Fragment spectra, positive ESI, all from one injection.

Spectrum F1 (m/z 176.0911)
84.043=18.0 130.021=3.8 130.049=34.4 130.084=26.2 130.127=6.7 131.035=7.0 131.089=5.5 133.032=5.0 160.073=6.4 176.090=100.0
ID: Likely formula C7H13NO4 ([M+H]+, ion C7H14NO4+). Retention time: 36 s.

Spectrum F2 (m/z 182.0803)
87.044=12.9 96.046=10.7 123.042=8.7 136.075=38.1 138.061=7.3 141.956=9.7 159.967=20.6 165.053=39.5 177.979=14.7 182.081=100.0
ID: Likely formula C9H11NO3 ([M+H]+, ion C9H12NO3+). Retention time: 30 s.

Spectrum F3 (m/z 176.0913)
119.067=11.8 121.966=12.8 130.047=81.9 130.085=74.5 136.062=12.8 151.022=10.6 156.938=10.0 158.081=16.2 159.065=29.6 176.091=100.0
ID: Likely formula C7H13NO4 ([M+H]+, ion C7H14NO4+). Retention time: 35 s.

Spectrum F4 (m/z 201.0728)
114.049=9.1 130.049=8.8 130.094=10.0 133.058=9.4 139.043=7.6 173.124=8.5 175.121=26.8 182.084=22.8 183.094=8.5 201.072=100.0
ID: By mass alone: 130.049 C5H8NO3+. Retention time: 24 s.

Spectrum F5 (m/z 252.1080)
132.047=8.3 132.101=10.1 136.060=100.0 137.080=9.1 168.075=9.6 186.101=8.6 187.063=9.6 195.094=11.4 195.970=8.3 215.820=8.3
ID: [M+H]+ of C10H13N5O3; a weak lead is cordycepin, Nc1ncnc2c1ncn2C1OC(CO)CC1O or something close to it. A better scan would help confirm this. Retention time: 32 s.
Possible structures for C10H13N5O3 [M+H]+ (probability): cordycepin, Nc1ncnc2c1ncn2C1OC(CO)CC1O: 9%; 5'-deoxyadenosine, CC1OC(n2cnc3c(N)ncnc32)C(O)C1O: 5%; Oxetanocin A, Nc1ncnc2c1ncn2C1OC(CO)C1CO: 3%; Nc1ncnc2c1ncn2C1OCC(CO)C1O: 3%; 5-(6-aminopurin-9-yl)-4-(hydroxymethyl)oxolan-3-ol, Nc1ncnc2c1ncn2C1OCC(O)C1CO: 3%; not listed: 77%
Peaks: 136.060: C5H6N5+ (C5H8O3 lost); 168.075: C7H10N3O2+ (C3H4N2O lost)

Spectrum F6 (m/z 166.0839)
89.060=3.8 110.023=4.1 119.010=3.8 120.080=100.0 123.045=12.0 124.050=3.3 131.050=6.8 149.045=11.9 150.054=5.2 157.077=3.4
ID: By mass alone: 120.080 C8H10N+. Retention time: 33 s.

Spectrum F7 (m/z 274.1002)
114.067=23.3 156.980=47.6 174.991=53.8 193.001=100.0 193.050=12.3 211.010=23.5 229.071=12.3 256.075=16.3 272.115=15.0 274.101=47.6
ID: Unassigned. Retention time: 35 s.

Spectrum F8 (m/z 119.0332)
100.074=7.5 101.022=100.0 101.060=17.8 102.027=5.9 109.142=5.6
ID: Likely formula C4H6O4 ([M+H]+, ion C4H7O4+). A better scan would help confirm this. Retention time: 30 s.
Possible structures for C4H6O4 [M+H]+ (probability): Erythronolactone, O=C1OCC(O)C1O: 14%; not listed: 86%
Peaks: 101.022: C4H5O3+ (H2O lost)

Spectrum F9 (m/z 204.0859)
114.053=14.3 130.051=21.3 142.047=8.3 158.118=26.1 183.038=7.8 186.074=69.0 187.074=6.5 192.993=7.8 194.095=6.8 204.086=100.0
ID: Composition C8H14NO5+; not identified further. Retention time: 23 s.

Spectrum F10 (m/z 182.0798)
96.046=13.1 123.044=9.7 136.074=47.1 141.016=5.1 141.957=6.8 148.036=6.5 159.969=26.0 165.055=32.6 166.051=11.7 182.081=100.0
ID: [M+H]+ of C9H11NO3, probably Tyrosine, NC(Cc1ccc(O)cc1)C(=O)O. Class: Carboxylic acids and derivatives. Retention time: 32 s.
Possible structures for C9H11NO3 [M+H]+ (probability): Tyrosine, NC(Cc1ccc(O)cc1)C(=O)O: 78%; not listed: 22%
Peaks: 123.044: C7H7O2+ (C2H5NO lost); 136.074: C8H10NO+ tyrosine immonium; 165.055: C9H9O3+ (NH3 lost); 182.081: C9H12NO3+ (precursor)

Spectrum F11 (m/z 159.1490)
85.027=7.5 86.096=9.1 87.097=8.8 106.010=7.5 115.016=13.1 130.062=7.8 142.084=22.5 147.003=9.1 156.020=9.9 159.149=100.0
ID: Composition C8H19N2O+; not identified further. A better scan would help confirm this. Retention time: 34 s.

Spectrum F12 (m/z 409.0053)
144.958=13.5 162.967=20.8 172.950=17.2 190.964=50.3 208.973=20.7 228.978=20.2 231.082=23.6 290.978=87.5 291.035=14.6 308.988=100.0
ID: Likely inorganic or metal-containing ion. Retention time: 25 s.

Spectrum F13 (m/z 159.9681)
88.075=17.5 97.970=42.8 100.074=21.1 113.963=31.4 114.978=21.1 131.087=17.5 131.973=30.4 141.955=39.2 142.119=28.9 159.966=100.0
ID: Neutral losses: CO to 131.973, CH2O2 to 113.963. Retention time: 37 s.

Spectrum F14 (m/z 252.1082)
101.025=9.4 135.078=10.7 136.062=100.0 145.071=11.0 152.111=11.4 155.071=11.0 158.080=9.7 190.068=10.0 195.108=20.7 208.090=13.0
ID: No confident match or formula. Retention time: 35 s.

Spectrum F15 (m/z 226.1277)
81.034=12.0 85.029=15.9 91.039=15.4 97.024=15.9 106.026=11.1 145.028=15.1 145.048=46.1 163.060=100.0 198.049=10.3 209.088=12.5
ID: Likely formula C8H16O6 ([M+NH4]+, ion C8H20NO6+). Retention time: 24 s.
Possible structures for C8H16O6 [M+NH4]+ (probability): Eleutheroside C, CCOC1OC(CO)C(O)C(O)C1O: 48%; not listed: 52%
Peaks: 81.034: C5H5O+ (C3H15NO5 lost); 91.039: C3H7O3+ (C5H13NO3 lost); 163.060: C6H11O5+ (C2H9NO lost)

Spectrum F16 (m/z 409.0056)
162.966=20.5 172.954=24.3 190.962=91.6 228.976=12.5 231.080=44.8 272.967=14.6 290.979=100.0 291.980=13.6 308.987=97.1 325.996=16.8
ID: Likely inorganic or metal-containing ion. Retention time: 26 s.

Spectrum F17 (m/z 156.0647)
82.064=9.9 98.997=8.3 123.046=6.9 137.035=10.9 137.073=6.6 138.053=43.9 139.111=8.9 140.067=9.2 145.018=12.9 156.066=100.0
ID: Neutral losses: H2O to 138.053, C2H2O3 to 82.064. Retention time: 28 s.

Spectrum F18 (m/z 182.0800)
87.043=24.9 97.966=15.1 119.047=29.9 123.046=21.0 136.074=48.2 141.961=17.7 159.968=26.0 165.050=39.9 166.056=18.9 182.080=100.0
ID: Ion formula probably C9H12NO3+. Retention time: 26 s.

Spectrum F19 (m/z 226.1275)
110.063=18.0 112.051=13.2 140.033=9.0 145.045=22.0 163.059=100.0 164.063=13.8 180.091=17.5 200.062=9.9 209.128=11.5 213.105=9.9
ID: [M+NH4]+ of C8H16O6; a weak lead is Eleutheroside C, CCOC1OC(CO)C(O)C(O)C1O or something close to it. Retention time: 27 s.
Possible structures for C8H16O6 [M+NH4]+ (probability): Eleutheroside C, CCOC1OC(CO)C(O)C(O)C1O: 68%; not listed: 32%
Peaks: 163.059: C6H11O5+ (C2H9NO lost)

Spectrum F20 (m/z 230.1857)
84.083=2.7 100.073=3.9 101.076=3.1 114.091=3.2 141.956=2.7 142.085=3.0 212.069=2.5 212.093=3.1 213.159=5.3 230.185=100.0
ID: Ion formula probably C11H24N3O2+. Retention time: 39 s.

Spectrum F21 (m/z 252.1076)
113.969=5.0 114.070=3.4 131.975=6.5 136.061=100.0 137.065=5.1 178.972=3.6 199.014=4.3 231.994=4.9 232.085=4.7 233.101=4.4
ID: Likely formula C10H13N5O3 ([M+H]+, ion C10H14N5O3+). A better scan would help confirm this. Retention time: 34 s.
Possible structures for C10H13N5O3 [M+H]+ (probability): cordycepin, Nc1ncnc2c1ncn2C1OC(CO)CC1O: 23%; 5'-deoxyadenosine, CC1OC(n2cnc3c(N)ncnc32)C(O)C1O: 6%; Oxetanocin A, Nc1ncnc2c1ncn2C1OC(CO)C1CO: 6%; not listed: 65%
Peaks: 136.061: C5H6N5+ (C5H8O3 lost)

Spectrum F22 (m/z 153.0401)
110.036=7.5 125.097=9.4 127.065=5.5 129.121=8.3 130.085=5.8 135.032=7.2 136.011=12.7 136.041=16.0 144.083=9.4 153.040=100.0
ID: Composition C5H5N4O2+; not identified further. Retention time: 34 s.

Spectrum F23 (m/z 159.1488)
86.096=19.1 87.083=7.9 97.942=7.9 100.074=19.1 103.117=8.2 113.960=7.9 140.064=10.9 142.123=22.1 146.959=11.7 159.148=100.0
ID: Likely formula C8H18N2O ([M+H]+, ion C8H19N2O+). Retention time: 37 s.

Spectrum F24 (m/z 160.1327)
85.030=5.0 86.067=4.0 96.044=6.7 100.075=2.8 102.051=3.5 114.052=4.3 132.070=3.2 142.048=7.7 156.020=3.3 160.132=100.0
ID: Ion formula probably C8H18NO2+. Retention time: 29 s.

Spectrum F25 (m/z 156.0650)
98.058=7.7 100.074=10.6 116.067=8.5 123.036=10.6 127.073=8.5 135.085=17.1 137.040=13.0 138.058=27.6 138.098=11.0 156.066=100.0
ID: Ion formula probably C7H10NO3+. A better scan would help confirm this. Retention time: 30 s.

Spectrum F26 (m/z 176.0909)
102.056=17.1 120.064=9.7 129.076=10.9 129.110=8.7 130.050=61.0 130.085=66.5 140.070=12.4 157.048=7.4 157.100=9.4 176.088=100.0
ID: Neutral losses: 2 H2O to 140.070, CH2O2 to 130.085, C2H6O to 130.050. By mass alone: 130.050 C5H8NO3+. Retention time: 25 s.

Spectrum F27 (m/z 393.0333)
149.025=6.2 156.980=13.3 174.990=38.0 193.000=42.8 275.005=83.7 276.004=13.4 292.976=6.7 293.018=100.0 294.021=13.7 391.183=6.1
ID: Likely metal adduct ion. Retention time: 27 s.

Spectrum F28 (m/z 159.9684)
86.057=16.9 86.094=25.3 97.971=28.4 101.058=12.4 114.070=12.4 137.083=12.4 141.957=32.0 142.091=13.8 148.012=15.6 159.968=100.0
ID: Neutral losses: H2O to 141.957. Retention time: 36 s.

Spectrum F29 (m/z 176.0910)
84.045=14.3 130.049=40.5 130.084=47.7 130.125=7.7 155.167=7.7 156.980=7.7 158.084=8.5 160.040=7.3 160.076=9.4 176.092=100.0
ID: Likely formula C7H13NO4 ([M+H]+, ion C7H14NO4+). Retention time: 24 s.

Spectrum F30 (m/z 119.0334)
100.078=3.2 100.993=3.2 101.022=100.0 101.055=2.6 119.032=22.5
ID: Ion formula probably C4H7O4+. A better scan would help confirm this. Retention time: 32 s.

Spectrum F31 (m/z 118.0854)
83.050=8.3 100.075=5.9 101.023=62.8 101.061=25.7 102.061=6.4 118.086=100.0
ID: Ion formula probably C5H12NO2+. A better scan would help confirm this. Retention time: 29 s.

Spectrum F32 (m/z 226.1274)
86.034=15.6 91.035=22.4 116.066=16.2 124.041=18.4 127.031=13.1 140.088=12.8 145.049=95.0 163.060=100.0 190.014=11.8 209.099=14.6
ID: [M+NH4]+ of C8H16O6; a weak lead is Eleutheroside C, CCOC1OC(CO)C(O)C(O)C1O or something close to it. Retention time: 25 s.
Possible structures for C8H16O6 [M+NH4]+ (probability): Eleutheroside C, CCOC1OC(CO)C(O)C(O)C1O: 68%; not listed: 32%
Peaks: 145.049: C6H9O4+ (C2H11NO2 lost); 163.060: C6H11O5+ (C2H9NO lost)

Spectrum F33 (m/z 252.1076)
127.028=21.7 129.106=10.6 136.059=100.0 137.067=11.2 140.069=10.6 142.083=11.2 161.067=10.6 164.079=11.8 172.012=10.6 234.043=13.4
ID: Likely formula C10H13N5O3 ([M+H]+, ion C10H14N5O3+). A better scan would help confirm this. Retention time: 33 s.
Possible structures for C10H13N5O3 [M+H]+ (probability): cordycepin, Nc1ncnc2c1ncn2C1OC(CO)CC1O: 21%; 5'-deoxyadenosine, CC1OC(n2cnc3c(N)ncnc32)C(O)C1O: 6%; Oxetanocin A, Nc1ncnc2c1ncn2C1OC(CO)C1CO: 5%; not listed: 68%
Peaks: 140.069: C7H10NO2+ (C3H4N4O lost); 161.067: C4H9N4O3+ (C6H5N lost)

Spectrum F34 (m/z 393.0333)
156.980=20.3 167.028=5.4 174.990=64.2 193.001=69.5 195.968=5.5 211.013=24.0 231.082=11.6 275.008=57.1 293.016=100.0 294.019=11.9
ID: Likely metal adduct ion. Retention time: 24 s.

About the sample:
Organism or sample type: Mus musculus
Mass spectrometer: maXis
This injection: material: feces; treatment: saline, Streptococcus
Dataset: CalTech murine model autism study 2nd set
